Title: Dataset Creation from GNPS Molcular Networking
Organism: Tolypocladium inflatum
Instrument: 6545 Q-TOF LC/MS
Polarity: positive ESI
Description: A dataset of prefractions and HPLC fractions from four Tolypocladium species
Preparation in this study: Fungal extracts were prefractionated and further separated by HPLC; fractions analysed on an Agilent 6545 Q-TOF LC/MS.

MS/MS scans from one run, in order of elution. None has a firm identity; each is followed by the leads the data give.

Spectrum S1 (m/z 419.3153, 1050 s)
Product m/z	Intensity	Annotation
57.0691	34	C4H9+
65.0386	14	C5H5+
71.0487	14	C4H7O+
71.0857	20	C5H11+
85.1008	12	C6H13+
91.0529	13
93.0337	35	C6H5O+
121.0276	45	C7H5O2+
149.0223	100	C8H5O3+
154.0476	12
Annotation: Tentatively Diisononyl phthalate, CC(C)CCCCCCOC(=O)c1ccccc1C(=O)OCCCCCCC(C)C or a related isomer (C26H42O4, [M+H]+). Likely class: Benzene and substituted derivatives. (p = 0.59).
Chance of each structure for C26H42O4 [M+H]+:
  Diisononyl phthalate, CC(C)CCCCCCOC(=O)c1ccccc1C(=O)OCCCCCCC(C)C, p=0.59
  CC(C)CCCCCCCOC(=O)c1ccccc1C(=O)OCCCCCC(C)C, p=0.06
  Dinonyl phthalate, CCCCCCCCCOC(=O)c1ccccc1C(=O)OCCCCCCCCC, p=0.05
  Bis(3,5,5-trimethylhexyl) phthalate, CC(CCOC(=O)c1ccccc1C(=O)OCCC(C)CC(C)(C)C)CC(C)(C)C, p=0.05
  CC(C)CCCCCCCCOC(=O)c1ccccc1C(=O)OCCCCC(C)C, p=0.04
  other, p=0.21

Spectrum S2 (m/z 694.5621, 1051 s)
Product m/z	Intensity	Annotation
56.0493	100
81.0707	16	C6H9+
114.0545	19
148.0971	29
158.0801	41
194.1016	60	C7H16NO5+
195.1043	21
294.2776	16
340.2817	20
364.2841	62	C22H38NO3+
Annotation: Tentative composition C41H76NO7+. (p = 0.60)

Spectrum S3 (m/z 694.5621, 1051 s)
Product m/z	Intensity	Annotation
56.0495	100	C3H6N+
67.0546	15	C5H7+
81.0702	22	C6H9+
95.0862	18	C7H11+
102.0550	27	C4H8NO2+
107.0852	19	C8H11+
112.0745	24
114.0554	18	C5H8NO2+
148.0952	42
194.1004	24
Annotation: Tentative composition C41H76NO7+. This scan alone may not settle the call. (p = 0.82)

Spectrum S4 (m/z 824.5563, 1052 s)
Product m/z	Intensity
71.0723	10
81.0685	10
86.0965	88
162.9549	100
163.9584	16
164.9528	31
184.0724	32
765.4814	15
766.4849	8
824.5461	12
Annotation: Mass differences fit C3H9N to 765.4814. Low-mass fragments fit 86.0965 C5H12N+.

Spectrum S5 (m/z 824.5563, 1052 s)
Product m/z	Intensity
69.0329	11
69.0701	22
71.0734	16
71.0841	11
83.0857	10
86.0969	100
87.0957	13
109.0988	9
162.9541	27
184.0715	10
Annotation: Low-mass fragments fit 86.0969 C5H12N+, 83.0857 C6H11+, 69.0701 C5H9+.

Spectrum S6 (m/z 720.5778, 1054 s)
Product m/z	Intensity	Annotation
56.0495	100	C3H6N+
102.0549	16	C4H8NO2+
148.0955	13
158.0809	57	C7H12NO3+
159.0830	14
194.1023	78	C7H16NO5+
364.2841	38	C22H38NO3+
365.2872	12
366.2997	38	C22H40NO3+
367.3028	13
Annotation: Tentative composition C43H78NO7+. (p = 0.68)

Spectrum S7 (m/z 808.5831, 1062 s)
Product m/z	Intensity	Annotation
69.0705	3	C5H9+
86.0965	2	C5H12N+
146.9807	10
243.2111	3	C18H27+
604.5427	2
625.5146	4
626.5181	2
749.5079	18	C41H75NaO8P+ loss of C3H9N
750.5096	3
808.5809	100	precursor
Annotation: Composition C44H84NNaO8P+; not identified further. Likely class: Glycerophospholipids. (p = 0.95)

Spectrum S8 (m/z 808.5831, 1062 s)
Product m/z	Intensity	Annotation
57.0696	30	C4H9+
67.0542	31	C5H7+
69.0701	20	C5H9+
81.0694	28	C6H9+
83.0848	19	C6H11+
86.0967	53	C5H12N+
95.0849	28	C7H11+
97.1026	16
109.1007	14	C8H13+
146.9806	100
Annotation: Tentative composition C44H84NNaO8P+. (p = 0.81)

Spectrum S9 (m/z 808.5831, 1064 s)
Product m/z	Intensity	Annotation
86.0966	6	C5H12N+
146.9806	9
526.3253	2	C26H50NNaO6P+
603.5352	3	C39H71O4+
625.5159	6
626.5192	5
749.5096	10	C41H75NaO8P+ loss of C3H9N
750.5135	10
751.5118	4	C40H75NNaO8P+•
808.5821	100	precursor
Annotation: Composition C44H84NNaO8P+; not identified further. Likely class: Glycerophospholipids. (p = 0.95)

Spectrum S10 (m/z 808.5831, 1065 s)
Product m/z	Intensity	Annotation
86.0966	6	C5H12N+
146.9807	9
207.9989	1	C3H8NNaO6P+
526.3271	1	C26H50NNaO6P+
603.5322	3	C37H72NaO4+
625.5170	8
626.5221	2
749.5090	15	C41H75NaO8P+ loss of C3H9N
750.5121	7
808.5826	100	precursor
Annotation: Composition C44H84NNaO8P+; not identified further. Likely class: Glycerophospholipids. (p = 0.95)

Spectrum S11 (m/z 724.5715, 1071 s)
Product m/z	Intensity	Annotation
56.0500	36	C3H6N+
57.0690	34	C4H9+
67.0549	19	C5H7+
81.0703	18	C6H9+
94.0637	24
95.0855	33	C7H11+
133.1009	18	C10H13+
276.2697	68
277.2726	41
290.2849	100	C20H36N+
Annotation: Likely the lipid HexCer 36:3;O2 (C42H77NO8, [M+H]+). (p = 0.82)

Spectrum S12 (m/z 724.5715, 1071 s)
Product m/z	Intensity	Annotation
56.0494	41	C3H6N+
60.0439	37	C2H6NO+
67.0545	45	C5H7+
69.0704	100	C5H9+
81.0715	51
94.0654	40	C6H8N+
97.1013	55	C7H13+
108.0821	43
122.0970	50	C8H12N+
133.1021	35	C10H13+
Annotation: Likely the lipid HexCer 36:3;O2 (C42H77NO8, [M+H]+). This scan alone may not settle the call. (p = 0.77)

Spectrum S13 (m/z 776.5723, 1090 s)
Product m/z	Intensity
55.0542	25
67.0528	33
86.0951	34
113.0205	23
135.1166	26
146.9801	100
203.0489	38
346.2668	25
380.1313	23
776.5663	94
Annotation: Low-mass fragments fit 135.1166 C10H15+, 55.0542 C4H7+.

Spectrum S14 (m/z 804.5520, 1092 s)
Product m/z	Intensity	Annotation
86.0960	5	C5H12N+
87.0993	1
95.0843	1
146.9811	8	C2H5NaO4P+
621.4849	9
622.4892	4
745.4781	12	C41H71NaO8P+ loss of C3H9N
746.4787	8
747.4820	2
804.5522	100	precursor
Annotation: A weak lead: PC 36:4, C44H80NO8P, [M+Na]+. This scan alone may not settle the call. (p = 0.56)

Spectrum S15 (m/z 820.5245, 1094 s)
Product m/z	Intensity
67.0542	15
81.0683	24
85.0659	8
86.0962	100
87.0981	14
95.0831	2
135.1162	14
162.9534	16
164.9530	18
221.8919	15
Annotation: Low-mass fragments fit 86.0962 C5H12N+, 67.0542 C5H7+.

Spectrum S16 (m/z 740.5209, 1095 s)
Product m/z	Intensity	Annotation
55.0543	20	C4H7+
67.0538	82	C5H7+
69.0699	21	C5H9+
79.0544	23	C6H7+
81.0692	100	C6H9+
91.0541	20	C7H7+
93.0691	69	C7H9+
95.0852	64	C7H11+
123.1155	26
124.0158	21	C2H7NO3P+
Annotation: Ion C41H75NO8P+, likely [M+H]+ of C41H74NO8P; structure open. Likely class: Glycerophospholipids. (p = 0.92)

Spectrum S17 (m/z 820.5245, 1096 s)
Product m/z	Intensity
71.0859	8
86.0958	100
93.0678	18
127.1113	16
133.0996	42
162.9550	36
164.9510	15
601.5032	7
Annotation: Low-mass fragments fit 127.1113 C8H15O+, 71.0859 C5H11+.

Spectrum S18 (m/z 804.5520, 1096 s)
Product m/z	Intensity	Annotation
86.0965	4	C5H12N+
87.0995	1
146.9814	6	C2H5NaO4P+
599.5018	2
621.4845	9
622.4898	2
745.4774	13	C41H71NaO8P+ loss of C3H9N
746.4811	7
747.4816	1
804.5519	100	precursor
Annotation: Composition C44H80NNaO8P+; not identified further. Likely class: Glycerophospholipids. (p = 0.99)

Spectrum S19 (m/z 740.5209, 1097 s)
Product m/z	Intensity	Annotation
67.0541	100	C5H7+
69.0704	73	C5H9+
79.0552	41	C6H7+
81.0708	62	C6H9+
82.0736	34
93.0698	39	C7H9+
95.0843	81
105.0689	39	C8H9+
109.1012	59	C8H13+
119.0846	68	C9H11+
Annotation: Tentative composition C41H75NO8P+. This scan alone may not settle the call. (p = 0.77)

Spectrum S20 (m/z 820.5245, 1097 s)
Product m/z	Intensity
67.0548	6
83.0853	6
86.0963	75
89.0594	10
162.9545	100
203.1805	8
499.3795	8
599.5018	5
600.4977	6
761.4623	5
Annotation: Low-mass fragments fit 89.0594 C4H9O2+, 86.0963 C5H12N+, 83.0853 C6H11+.

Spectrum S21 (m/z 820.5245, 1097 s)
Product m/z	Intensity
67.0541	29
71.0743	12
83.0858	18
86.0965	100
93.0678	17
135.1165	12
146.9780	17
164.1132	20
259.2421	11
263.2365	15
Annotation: Low-mass fragments fit 135.1165 C10H15+, 86.0965 C5H12N+, 83.0858 C6H11+, 67.0541 C5H7+.

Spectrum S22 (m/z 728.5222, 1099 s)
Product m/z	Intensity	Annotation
55.0538	85	C4H7+
67.0544	64	C5H7+
69.0697	100	C5H9+
79.0542	24	C6H7+
81.0694	67	C6H9+
83.0858	54	C6H11+
93.0689	40	C7H9+
95.0849	42	C7H11+
109.0997	24
135.1160	37	C10H15+
Annotation: Tentative composition C40H75NO8P+. (p = 0.76)

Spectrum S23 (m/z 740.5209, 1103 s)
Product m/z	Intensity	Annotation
55.0544	56	C4H7+
67.0540	77	C5H7+
69.0698	48	C5H9+
81.0699	75	C6H9+
93.0710	53
95.0857	100	C7H11+
96.0889	39
107.0854	84	C8H11+
123.1163	33	C9H15+
133.1007	34	C10H13+
Annotation: Tentative composition C41H75NO8P+. This scan alone may not settle the call. (p = 0.87)

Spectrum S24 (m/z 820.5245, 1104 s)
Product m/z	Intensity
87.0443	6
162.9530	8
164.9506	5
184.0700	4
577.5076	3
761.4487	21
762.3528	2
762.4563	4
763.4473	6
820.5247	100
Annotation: Mass differences fit C3H9N to 761.4487. Low-mass fragments fit 87.0443 C4H7O2+.

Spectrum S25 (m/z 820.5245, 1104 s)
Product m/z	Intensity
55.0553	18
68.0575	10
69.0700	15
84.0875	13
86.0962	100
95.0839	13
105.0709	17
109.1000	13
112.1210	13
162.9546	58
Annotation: Low-mass fragments fit 86.0962 C5H12N+, 69.0700 C5H9+.

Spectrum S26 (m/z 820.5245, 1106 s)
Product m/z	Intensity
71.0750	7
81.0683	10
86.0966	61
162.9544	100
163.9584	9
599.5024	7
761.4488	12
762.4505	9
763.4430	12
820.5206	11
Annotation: Mass differences fit C3H9N to 761.4488. Low-mass fragments fit 86.0966 C5H12N+.

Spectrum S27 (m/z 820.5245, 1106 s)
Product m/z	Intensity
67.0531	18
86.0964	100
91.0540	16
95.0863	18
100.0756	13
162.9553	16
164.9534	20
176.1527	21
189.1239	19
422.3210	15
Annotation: Low-mass fragments fit 100.0756 C5H10NO+, 91.0540 C7H7+, 86.0964 C5H12N+.

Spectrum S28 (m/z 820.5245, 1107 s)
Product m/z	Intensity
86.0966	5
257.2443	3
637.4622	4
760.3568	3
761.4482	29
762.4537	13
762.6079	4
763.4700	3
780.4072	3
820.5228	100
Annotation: Mass differences fit C3H9N to 761.4482. Low-mass fragments fit 86.0966 C5H12N+.

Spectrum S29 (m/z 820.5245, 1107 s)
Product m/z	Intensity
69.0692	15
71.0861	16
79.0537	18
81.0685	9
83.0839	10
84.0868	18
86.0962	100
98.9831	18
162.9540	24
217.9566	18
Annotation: Low-mass fragments fit 86.0962 C5H12N+, 79.0537 C6H7+.

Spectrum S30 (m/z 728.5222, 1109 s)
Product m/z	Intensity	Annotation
55.0541	44	C4H7+
67.0543	60	C5H7+
69.0698	100	C5H9+
81.0693	90	C6H9+
83.0846	31	C6H11+
93.0674	17
95.0852	98	C7H11+
107.0853	31	C8H11+
109.1010	34	C8H13+
184.0717	19
Annotation: Tentative composition C40H75NO8P+. (p = 0.76)

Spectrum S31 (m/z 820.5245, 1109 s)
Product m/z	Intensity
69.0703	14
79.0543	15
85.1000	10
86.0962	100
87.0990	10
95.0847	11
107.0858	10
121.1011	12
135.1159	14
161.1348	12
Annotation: Low-mass fragments fit 121.1011 C9H13+, 107.0858 C8H11+, 86.0962 C5H12N+, 79.0543 C6H7+, 69.0703 C5H9+.

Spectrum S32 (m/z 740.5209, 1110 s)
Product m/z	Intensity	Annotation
55.0545	62	C4H7+
67.0538	100	C5H7+
69.0685	39
79.0534	27	C6H7+
81.0692	66	C6H9+
83.0848	20	C6H11+
95.0848	27	C7H11+
109.1011	26	C8H13+
123.1166	20	C9H15+
184.0734	74	C5H15NO4P+
Annotation: Composition C41H75NO8P+; not identified further. Likely class: Glycerophospholipids. This scan alone may not settle the call. (p = 0.92)

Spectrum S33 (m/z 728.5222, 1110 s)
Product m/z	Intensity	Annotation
55.0540	60	C4H7+
67.0540	95	C5H7+
69.0700	82	C5H9+
81.0694	56	C6H9+
83.0858	45	C6H11+
93.0695	53	C7H9+
95.0848	100	C7H11+
97.1006	31	C7H13+
107.0845	30	C8H11+
109.1006	37	C8H13+
Annotation: Tentative composition C40H75NO8P+. (p = 0.76)

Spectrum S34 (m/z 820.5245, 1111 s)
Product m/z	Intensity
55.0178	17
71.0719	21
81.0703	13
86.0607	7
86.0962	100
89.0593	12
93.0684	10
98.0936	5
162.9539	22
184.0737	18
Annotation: Low-mass fragments fit 89.0593 C4H9O2+, 86.0962 C5H12N+, 81.0703 C6H9+, 55.0178 C3H3O+.
